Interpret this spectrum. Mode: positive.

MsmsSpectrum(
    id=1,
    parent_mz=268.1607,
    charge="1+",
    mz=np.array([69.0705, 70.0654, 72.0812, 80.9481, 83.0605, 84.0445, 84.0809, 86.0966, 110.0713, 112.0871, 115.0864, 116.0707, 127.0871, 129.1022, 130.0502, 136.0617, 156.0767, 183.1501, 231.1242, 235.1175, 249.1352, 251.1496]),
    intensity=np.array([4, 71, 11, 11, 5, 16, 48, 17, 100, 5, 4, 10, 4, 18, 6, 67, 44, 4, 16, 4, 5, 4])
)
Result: Fragments with one fitting formula: 136.0617 C5H6N5+, 110.0713 C5H8N3+. Retention 0.9 min.

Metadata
Organism: Escherichia coli
MS platform: Q Exactive
Preparation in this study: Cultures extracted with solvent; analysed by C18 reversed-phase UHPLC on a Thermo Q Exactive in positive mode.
Method: C18 RP-UHPLC positive, Q Exactive
Data set: cheese cultures - Jan 2018
